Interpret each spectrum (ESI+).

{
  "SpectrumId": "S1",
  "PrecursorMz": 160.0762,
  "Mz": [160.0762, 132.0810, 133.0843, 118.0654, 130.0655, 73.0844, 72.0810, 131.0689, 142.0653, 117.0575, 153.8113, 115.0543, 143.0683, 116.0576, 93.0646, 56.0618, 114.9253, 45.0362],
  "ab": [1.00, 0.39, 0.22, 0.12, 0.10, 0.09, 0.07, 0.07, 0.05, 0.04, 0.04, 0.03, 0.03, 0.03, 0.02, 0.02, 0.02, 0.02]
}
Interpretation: Ion C10H10NO+, likely [M+H]+ of C10H9NO; structure open. Collision energy 50.
Fragment ions: 115.0543 = C9H7+ (CH3NO lost); 117.0575 = C8H7N+•; 118.0654 = C8H8N+ (C2H2O lost); 130.0655 = C9H8N+ (CH2O lost); 132.0810 = C9H10N+ (CO lost); 142.0653 = C10H8N+ (H2O lost); 160.0762 = C10H10NO+ (precursor)

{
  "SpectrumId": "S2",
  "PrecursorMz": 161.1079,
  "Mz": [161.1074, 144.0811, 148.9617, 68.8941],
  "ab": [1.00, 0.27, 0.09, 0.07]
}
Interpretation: Ion formula probably C10H13N2+. A better scan would help confirm this. Collision energy 20.
Possible structures for C10H12N2 [M+H]+ (probability): Tryptamine, NCCc1c[nH]c2ccccc12 0.43; not listed 0.57
Fragment ions: 144.0811 = C10H10N+ (NH3 lost); 161.1074 = C10H13N2+ (precursor)

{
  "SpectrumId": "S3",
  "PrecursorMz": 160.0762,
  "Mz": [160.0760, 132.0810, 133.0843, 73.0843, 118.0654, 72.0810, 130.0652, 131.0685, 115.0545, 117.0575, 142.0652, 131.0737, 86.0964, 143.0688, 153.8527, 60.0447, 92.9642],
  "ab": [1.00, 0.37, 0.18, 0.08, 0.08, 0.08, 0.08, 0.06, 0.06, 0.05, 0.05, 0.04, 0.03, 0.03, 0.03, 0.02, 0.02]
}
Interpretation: Tentatively Indole-3-acetaldehyde, O=CCc1c[nH]c2ccccc12 (C10H9NO, [M+H]+). Collision energy 50.
Possible structures for C10H9NO [M+H]+ (probability): Indole-3-acetaldehyde, O=CCc1c[nH]c2ccccc12 0.55; not listed 0.45
Fragment ions: 60.0447 = C2H6NO+; 115.0545 = C9H7+ (CH3NO lost); 117.0575 = C8H7N+•; 118.0654 = C8H8N+ (C2H2O lost); 130.0652 = C9H8N+ (CH2O lost); 131.0737 = C9H9N+•; 132.0810 = C9H10N+ (CO lost); 142.0652 = C10H8N+ (H2O lost); 160.0760 = C10H10NO+ (precursor)

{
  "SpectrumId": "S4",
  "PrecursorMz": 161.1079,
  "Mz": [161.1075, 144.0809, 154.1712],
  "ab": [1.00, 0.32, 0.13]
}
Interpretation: Ion formula probably C10H13N2+. A better scan would help confirm this. Collision energy 20.
Possible structures for C10H12N2 [M+H]+ (probability): Tryptamine, NCCc1c[nH]c2ccccc12 0.43; not listed 0.57
Fragment ions: 144.0809 = C10H10N+ (NH3 lost); 161.1075 = C10H13N2+ (precursor)

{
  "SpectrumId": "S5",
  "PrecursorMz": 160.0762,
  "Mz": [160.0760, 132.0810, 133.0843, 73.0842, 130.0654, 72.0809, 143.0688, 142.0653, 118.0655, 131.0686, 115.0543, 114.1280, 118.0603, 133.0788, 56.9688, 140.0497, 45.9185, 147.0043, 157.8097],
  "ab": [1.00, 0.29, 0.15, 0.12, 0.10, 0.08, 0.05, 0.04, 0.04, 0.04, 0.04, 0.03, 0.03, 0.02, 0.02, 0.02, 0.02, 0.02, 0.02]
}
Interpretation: Tentatively Indole-3-acetaldehyde, O=CCc1c[nH]c2ccccc12 (C10H9NO, [M+H]+). Collision energy 50.
Possible structures for C10H9NO [M+H]+ (probability): Indole-3-acetaldehyde, O=CCc1c[nH]c2ccccc12 0.70; not listed 0.30
Fragment ions: 115.0543 = C9H7+ (CH3NO lost); 118.0655 = C8H8N+ (C2H2O lost); 130.0654 = C9H8N+ (CH2O lost); 132.0810 = C9H10N+ (CO lost); 142.0653 = C10H8N+ (H2O lost); 160.0760 = C10H10NO+ (precursor)

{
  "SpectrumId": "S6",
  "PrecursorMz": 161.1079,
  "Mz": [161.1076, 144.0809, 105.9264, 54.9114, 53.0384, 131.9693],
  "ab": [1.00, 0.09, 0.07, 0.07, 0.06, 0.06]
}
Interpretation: Ion formula probably C10H13N2+. A better scan would help confirm this. Collision energy 20.

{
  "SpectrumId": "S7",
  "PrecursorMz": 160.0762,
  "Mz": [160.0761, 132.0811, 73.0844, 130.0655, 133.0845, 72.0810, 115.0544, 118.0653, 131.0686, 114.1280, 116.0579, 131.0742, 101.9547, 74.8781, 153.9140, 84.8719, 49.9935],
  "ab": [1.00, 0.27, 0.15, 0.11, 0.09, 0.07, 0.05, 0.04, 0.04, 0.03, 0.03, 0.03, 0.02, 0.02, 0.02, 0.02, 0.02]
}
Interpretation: Tentatively Indole-3-acetaldehyde, O=CCc1c[nH]c2ccccc12 (C10H9NO, [M+H]+). Collision energy 50.
Possible structures for C10H9NO [M+H]+ (probability): Indole-3-acetaldehyde, O=CCc1c[nH]c2ccccc12 0.52; not listed 0.48
Fragment ions: 115.0544 = C9H7+ (CH3NO lost); 118.0653 = C8H8N+ (C2H2O lost); 130.0655 = C9H8N+ (CH2O lost); 132.0811 = C9H10N+ (CO lost); 160.0761 = C10H10NO+ (precursor)

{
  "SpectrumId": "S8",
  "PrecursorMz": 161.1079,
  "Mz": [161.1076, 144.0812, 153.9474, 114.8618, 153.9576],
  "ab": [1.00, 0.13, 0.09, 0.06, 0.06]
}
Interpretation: Ion C10H13N2+, likely [M+H]+ of C10H12N2; structure open. Collision energy 20.

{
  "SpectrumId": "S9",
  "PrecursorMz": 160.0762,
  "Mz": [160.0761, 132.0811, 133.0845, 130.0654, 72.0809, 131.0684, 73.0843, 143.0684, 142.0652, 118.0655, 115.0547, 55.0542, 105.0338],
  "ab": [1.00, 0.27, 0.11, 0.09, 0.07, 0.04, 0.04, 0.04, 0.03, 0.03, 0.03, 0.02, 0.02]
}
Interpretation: Tentatively Indole-3-acetaldehyde, O=CCc1c[nH]c2ccccc12 (C10H9NO, [M+H]+). Collision energy 50.
Possible structures for C10H9NO [M+H]+ (probability): Indole-3-acetaldehyde, O=CCc1c[nH]c2ccccc12 0.54; not listed 0.46
Fragment ions: 55.0542 = C4H7+; 105.0338 = C7H5O+ (C3H5N lost); 115.0547 = C9H7+ (CH3NO lost); 118.0655 = C8H8N+ (C2H2O lost); 130.0654 = C9H8N+ (CH2O lost); 132.0811 = C9H10N+ (CO lost); 142.0652 = C10H8N+ (H2O lost); 160.0761 = C10H10NO+ (precursor)

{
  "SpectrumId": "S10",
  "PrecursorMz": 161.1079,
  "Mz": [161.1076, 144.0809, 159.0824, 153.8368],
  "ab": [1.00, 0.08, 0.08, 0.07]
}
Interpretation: Ion formula probably C10H13N2+. A better scan would help confirm this. Collision energy 20.

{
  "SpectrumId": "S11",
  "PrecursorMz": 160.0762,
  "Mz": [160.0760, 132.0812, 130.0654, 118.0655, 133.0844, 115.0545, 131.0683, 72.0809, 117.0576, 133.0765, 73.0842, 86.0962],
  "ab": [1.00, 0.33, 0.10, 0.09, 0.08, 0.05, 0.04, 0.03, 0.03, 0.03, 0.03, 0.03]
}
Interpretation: Tentatively Indole-3-acetaldehyde, O=CCc1c[nH]c2ccccc12 (C10H9NO, [M+H]+). Collision energy 50.
Possible structures for C10H9NO [M+H]+ (probability): Indole-3-acetaldehyde, O=CCc1c[nH]c2ccccc12 0.55; not listed 0.45
Fragment ions: 115.0545 = C9H7+ (CH3NO lost); 117.0576 = C8H7N+•; 118.0655 = C8H8N+ (C2H2O lost); 130.0654 = C9H8N+ (CH2O lost); 132.0812 = C9H10N+ (CO lost); 160.0760 = C10H10NO+ (precursor)

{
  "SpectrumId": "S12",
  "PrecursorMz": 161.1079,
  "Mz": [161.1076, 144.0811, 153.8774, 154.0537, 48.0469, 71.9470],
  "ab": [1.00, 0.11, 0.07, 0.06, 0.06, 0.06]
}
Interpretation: Ion formula probably C10H13N2+. A better scan would help confirm this. Collision energy 20.

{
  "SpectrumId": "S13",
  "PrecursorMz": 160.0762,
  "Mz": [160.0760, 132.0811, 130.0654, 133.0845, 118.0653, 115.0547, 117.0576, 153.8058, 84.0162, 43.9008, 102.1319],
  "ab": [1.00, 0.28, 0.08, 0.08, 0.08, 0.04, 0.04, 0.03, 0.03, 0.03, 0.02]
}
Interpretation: Tentatively Indole-3-acetaldehyde, O=CCc1c[nH]c2ccccc12 (C10H9NO, [M+H]+). Collision energy 50.
Possible structures for C10H9NO [M+H]+ (probability): Indole-3-acetaldehyde, O=CCc1c[nH]c2ccccc12 0.59; not listed 0.41
Fragment ions: 115.0547 = C9H7+ (CH3NO lost); 117.0576 = C8H7N+•; 118.0653 = C8H8N+ (C2H2O lost); 130.0654 = C9H8N+ (CH2O lost); 132.0811 = C9H10N+ (CO lost); 160.0760 = C10H10NO+ (precursor)

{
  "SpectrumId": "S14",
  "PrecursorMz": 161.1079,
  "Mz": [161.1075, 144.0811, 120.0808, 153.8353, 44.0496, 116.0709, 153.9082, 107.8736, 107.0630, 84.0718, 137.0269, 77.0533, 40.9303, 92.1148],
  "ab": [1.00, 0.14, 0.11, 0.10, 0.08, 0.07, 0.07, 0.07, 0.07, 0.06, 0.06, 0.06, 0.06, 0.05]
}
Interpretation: Ion formula probably C10H13N2+. A better scan would help confirm this. Collision energy 20.

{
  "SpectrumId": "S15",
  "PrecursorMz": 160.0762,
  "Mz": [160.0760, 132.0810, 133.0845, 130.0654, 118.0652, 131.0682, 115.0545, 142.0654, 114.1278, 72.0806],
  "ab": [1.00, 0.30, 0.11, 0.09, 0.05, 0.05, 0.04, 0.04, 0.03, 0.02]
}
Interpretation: Tentatively Indole-3-acetaldehyde, O=CCc1c[nH]c2ccccc12 (C10H9NO, [M+H]+). Collision energy 50.
Possible structures for C10H9NO [M+H]+ (probability): Indole-3-acetaldehyde, O=CCc1c[nH]c2ccccc12 0.56; not listed 0.44
Fragment ions: 115.0545 = C9H7+ (CH3NO lost); 118.0652 = C8H8N+ (C2H2O lost); 130.0654 = C9H8N+ (CH2O lost); 132.0810 = C9H10N+ (CO lost); 142.0654 = C10H8N+ (H2O lost); 160.0760 = C10H10NO+ (precursor)

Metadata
Sample origin: Bacteroides uniformis
Acquired on: Thermo Orbitrap Exploris 480
Preparation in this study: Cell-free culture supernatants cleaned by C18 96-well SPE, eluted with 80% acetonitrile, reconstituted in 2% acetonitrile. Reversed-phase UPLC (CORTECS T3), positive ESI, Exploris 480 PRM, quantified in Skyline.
Material: culture supernatant
Strain: strain A8
Medium: tryptic soy broth
This injection: sample source: Human gut bacteria; condition: Control
Project: Fast Targeted Metabolomics for Analyzing Metabolic Diversity of Bacterial Indole Derivatives - gut bacterial cultures
Accession: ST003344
